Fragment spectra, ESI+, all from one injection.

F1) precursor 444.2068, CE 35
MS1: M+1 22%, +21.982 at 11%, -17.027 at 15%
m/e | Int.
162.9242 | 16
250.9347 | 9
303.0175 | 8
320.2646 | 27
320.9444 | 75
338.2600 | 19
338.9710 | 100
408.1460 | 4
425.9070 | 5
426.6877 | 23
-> Ion formula C17H34NO12+; adduct and structure open. A better scan would help confirm this. Some main peaks are unassigned, so the spectrum may be mixed. Elutes at 35.9 min.

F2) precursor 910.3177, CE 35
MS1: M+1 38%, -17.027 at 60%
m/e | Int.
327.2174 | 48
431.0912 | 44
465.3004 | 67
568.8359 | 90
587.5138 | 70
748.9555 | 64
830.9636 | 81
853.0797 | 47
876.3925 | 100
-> Ion formula C38H56NO24+; adduct and structure open. Another ion of the same compound would help confirm this. Some main peaks are unassigned, so the spectrum may be mixed. Elutes at 34.8 min.

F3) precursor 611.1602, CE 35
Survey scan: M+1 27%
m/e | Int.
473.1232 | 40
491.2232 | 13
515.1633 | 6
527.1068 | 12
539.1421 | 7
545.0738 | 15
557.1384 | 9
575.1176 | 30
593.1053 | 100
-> Best ion formula, uncertain: C27H31O16+. A better scan would help confirm this. Some main peaks are unassigned, so the spectrum may be mixed. Elutes at 35.5 min.

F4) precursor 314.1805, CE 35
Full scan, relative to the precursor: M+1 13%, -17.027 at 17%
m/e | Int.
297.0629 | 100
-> Best ion formula, uncertain: C12H28NO8+. Another ion of the same compound would help confirm this. Some main peaks are unassigned, so the spectrum may be mixed. Elutes at 35.5 min.

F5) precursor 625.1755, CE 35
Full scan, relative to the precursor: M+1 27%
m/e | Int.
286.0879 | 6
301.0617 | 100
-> Best ion formula, uncertain: C28H33O16+. A better scan would help confirm this. Some main peaks are unassigned, so the spectrum may be mixed. Elutes at 34.7 min.

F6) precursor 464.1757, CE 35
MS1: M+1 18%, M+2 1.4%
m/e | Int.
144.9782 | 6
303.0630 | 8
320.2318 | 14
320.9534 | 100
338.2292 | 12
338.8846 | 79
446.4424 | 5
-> Ion formula C19H30NO12+; adduct and structure open. A better scan would help confirm this. Some main peaks are unassigned, so the spectrum may be mixed. Elutes at 34.6 min.

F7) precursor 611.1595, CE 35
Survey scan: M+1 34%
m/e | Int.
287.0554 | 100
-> Ion formula C27H31O16+; adduct and structure open. Class: Flavonoids. Estimated probability 0.96. Elutes at 32.9 min.
Possible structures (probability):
- Cyanidin-3-O-sophoroside, [O-]c1cc(-c2[o+]c3cc(O)cc(O)c3cc2OC2OC(CO)C(O)C(O)C2OC2OC(CO)C(O)C(O)C2O)ccc1O as [M+H]+ (8%)
- Luteolin-7,3'-di-O-glucoside, O=c1cc(-c2ccc(O)c(OC3OC(CO)C(O)C(O)C3O)c2)oc2cc(OC3OC(CO)C(O)C(O)C3O)cc(O)c12 as [M+H]+ (5%)
- Cyanidin 3-gentiobioside, OCC1OC(OCC2OC(Oc3cc4c(O)cc(O)cc4[o+]c3-c3ccc(O)c(O)c3)C(O)C(O)C2O)C(O)C(O)C1O as [M]+ (4%)
- Cyanidin 3,3'-diglucoside, OCC1OC(Oc2cc(-c3[o+]c4cc(O)cc(O)c4cc3OC3OC(CO)C(O)C(O)C3O)ccc2O)C(O)C(O)C1O as [M]+ (4%)
- none of these (79%)
Assigned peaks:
- 287.0554 C15H11O6+

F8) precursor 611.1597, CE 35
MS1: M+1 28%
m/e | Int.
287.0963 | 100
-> Ion formula C27H31O16+; adduct and structure open. A better scan would help confirm this. Estimated probability 0.94. Elutes at 32.9 min.
Possible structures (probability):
- Cyanidin-3-O-sophoroside, [O-]c1cc(-c2[o+]c3cc(O)cc(O)c3cc2OC2OC(CO)C(O)C(O)C2OC2OC(CO)C(O)C(O)C2O)ccc1O as [M+H]+ (7%)
- Luteolin-7,3'-di-O-glucoside, O=c1cc(-c2ccc(O)c(OC3OC(CO)C(O)C(O)C3O)c2)oc2cc(OC3OC(CO)C(O)C(O)C3O)cc(O)c12 as [M+H]+ (4%)
- Cyanidin 3-gentiobioside, OCC1OC(OCC2OC(Oc3cc4c(O)cc(O)cc4[o+]c3-c3ccc(O)c(O)c3)C(O)C(O)C2O)C(O)C(O)C1O as [M]+ (3%)
- Cyanidin 3,3'-diglucoside, OCC1OC(Oc2cc(-c3[o+]c4cc(O)cc(O)c4cc3OC3OC(CO)C(O)C(O)C3O)ccc2O)C(O)C(O)C1O as [M]+ (3%)
- none of these (83%)
Assigned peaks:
- 287.0963 C9H19O10+

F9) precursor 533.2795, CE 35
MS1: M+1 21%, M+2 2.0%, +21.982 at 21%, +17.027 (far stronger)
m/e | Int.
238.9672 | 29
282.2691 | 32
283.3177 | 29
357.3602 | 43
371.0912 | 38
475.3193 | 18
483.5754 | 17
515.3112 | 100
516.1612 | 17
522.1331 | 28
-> Best ion formula, uncertain: C22H45O14+. Another ion of the same compound would help confirm this. Some main peaks are unassigned, so the spectrum may be mixed. Elutes at 35.2 min.

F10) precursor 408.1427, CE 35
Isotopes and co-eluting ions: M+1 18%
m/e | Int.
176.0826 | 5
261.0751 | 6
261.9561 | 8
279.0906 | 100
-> Unassigned. Elutes at 32.3 min.

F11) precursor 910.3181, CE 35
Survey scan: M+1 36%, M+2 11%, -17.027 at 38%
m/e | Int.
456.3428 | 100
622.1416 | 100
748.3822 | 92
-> Likely formula C19H26O12 ([2M+NH4]+, ion C38H56NO24+). Class: Organooxygen compounds. Another ion of the same compound would help confirm this. Estimated probability 0.86. Elutes at 34.6 min.

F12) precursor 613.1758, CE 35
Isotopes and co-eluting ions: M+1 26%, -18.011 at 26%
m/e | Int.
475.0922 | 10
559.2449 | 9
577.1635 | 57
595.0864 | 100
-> Best ion formula, uncertain: C27H33O16+. A better scan would help confirm this. Some main peaks are unassigned, so the spectrum may be mixed. Elutes at 34.4 min.

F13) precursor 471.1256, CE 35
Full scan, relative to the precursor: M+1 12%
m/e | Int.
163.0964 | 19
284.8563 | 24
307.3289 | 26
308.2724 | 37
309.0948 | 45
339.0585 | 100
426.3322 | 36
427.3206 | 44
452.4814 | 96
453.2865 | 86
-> Best ion formula, uncertain: C19H28KO11+. Another ion of the same compound would help confirm this. Some main peaks are unassigned, so the spectrum may be mixed. Elutes at 34.0 min.

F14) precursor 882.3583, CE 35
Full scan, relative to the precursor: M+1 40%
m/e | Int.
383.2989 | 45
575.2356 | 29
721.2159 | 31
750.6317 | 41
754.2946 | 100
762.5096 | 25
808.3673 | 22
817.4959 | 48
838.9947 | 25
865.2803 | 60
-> Best ion formula, uncertain: C38H60NO22+. Another ion of the same compound would help confirm this. Some main peaks are unassigned, so the spectrum may be mixed. Elutes at 34.0 min.

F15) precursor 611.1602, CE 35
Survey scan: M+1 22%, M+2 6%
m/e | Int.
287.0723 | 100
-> Ion formula C27H31O16+; adduct and structure open. A better scan would help confirm this. Elutes at 32.9 min.

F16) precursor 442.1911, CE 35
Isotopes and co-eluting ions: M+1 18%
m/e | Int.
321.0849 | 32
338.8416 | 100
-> Ion formula C17H32NO12+; adduct and structure open. A better scan would help confirm this. Some main peaks are unassigned, so the spectrum may be mixed. Elutes at 33.2 min.

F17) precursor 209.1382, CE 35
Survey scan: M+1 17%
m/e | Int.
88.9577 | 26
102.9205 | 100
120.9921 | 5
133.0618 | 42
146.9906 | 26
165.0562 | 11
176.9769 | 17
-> Best ion formula, uncertain: C9H21O5+. Some main peaks are unassigned, so the spectrum may be mixed. Elutes at 32.9 min.

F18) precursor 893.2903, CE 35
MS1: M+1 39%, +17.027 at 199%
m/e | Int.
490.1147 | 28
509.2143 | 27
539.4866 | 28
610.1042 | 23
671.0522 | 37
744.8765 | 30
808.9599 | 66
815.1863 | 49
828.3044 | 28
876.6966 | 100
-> Ion formula C38H53O24+; adduct and structure open. Another ion of the same compound would help confirm this. Some main peaks are unassigned, so the spectrum may be mixed. Elutes at 34.9 min.

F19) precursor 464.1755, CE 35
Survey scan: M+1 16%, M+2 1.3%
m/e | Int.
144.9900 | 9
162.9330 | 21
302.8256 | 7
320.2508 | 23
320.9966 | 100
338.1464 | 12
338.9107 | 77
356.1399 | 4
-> Ion formula C19H30NO12+; adduct and structure open. A better scan would help confirm this. Some main peaks are unassigned, so the spectrum may be mixed. Elutes at 34.9 min.

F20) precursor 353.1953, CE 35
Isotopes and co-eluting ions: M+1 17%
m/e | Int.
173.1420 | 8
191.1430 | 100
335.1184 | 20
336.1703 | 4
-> Losses from the precursor: C6H10O5 to 191.1430. Candidate ion formulas, none certain: C19H29O6+ 0.49. Elutes at 35.6 min.

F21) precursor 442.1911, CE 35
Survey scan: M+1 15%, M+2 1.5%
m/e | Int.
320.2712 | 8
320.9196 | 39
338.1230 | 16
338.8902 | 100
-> Ion formula C17H32NO12+; adduct and structure open. A better scan would help confirm this. Some main peaks are unassigned, so the spectrum may be mixed. Elutes at 33.5 min.

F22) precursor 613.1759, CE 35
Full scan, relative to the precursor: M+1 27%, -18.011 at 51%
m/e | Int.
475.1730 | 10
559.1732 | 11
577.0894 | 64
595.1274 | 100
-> Best ion formula, uncertain: C27H33O16+. A better scan would help confirm this. Some main peaks are unassigned, so the spectrum may be mixed. Elutes at 34.8 min.

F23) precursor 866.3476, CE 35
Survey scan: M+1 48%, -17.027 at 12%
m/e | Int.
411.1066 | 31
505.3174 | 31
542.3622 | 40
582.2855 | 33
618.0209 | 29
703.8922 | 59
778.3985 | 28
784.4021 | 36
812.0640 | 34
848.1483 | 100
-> Best ion formula, uncertain: C34H60NO24+. Another ion of the same compound would help confirm this. Some main peaks are unassigned, so the spectrum may be mixed. Elutes at 33.4 min.

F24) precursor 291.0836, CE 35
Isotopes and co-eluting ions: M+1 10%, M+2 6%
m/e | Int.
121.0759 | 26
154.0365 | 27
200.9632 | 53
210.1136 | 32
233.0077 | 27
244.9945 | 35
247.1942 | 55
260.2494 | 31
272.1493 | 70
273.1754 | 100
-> Unassigned. Elutes at 33.2 min.

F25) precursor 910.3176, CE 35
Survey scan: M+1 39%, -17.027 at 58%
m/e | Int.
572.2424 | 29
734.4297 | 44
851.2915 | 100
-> Best ion formula, uncertain: C38H56NO24+. Another ion of the same compound would help confirm this. Some main peaks are unassigned, so the spectrum may be mixed. Elutes at 34.7 min.

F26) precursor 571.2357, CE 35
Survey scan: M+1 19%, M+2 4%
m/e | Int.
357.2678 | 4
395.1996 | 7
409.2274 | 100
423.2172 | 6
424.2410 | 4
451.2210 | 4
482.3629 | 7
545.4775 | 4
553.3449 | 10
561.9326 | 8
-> Candidate ion formulas, none certain: C25H40N4O7PS+ 0.27. Elutes at 35.2 min.

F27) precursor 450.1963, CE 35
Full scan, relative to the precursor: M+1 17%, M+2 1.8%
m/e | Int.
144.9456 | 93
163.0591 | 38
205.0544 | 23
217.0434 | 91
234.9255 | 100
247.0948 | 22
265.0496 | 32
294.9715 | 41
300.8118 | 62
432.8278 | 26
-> Ion formula C19H32NO11+; adduct and structure open. A better scan would help confirm this. Some main peaks are unassigned, so the spectrum may be mixed. Elutes at 34.1 min.

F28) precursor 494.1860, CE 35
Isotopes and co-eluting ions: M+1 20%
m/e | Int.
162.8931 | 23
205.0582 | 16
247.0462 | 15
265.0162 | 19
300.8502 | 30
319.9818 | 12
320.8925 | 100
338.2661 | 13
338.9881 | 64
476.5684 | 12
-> Ion formula C20H32NO13+; adduct and structure open. A better scan would help confirm this. Some main peaks are unassigned, so the spectrum may be mixed. Elutes at 31.5 min.

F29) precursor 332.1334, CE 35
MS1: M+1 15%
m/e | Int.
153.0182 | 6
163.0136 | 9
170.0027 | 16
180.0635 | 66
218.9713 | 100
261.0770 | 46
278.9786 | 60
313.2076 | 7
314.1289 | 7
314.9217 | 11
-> Ion formula C14H22NO8+; adduct and structure open. A better scan would help confirm this. Some main peaks are unassigned, so the spectrum may be mixed. Elutes at 32.0 min.

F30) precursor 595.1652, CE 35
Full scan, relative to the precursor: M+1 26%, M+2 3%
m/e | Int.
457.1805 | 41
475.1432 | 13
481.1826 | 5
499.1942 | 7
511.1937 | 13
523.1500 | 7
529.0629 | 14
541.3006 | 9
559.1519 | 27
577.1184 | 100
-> Best ion formula, uncertain: C27H31O15+. Another ion of the same compound would help confirm this. Some main peaks are unassigned, so the spectrum may be mixed. Elutes at 34.5 min.

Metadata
Listed for the study as a whole: Petroselinum crispum, blank sample
Acquired on: LTQ-FT (Thermo Fisher Scientific)
This injection: treatment: greenhouse grown; organism: Petroselinum crispum; cultivar: Paramount
Project: LC-MS analysis of parsley
Repository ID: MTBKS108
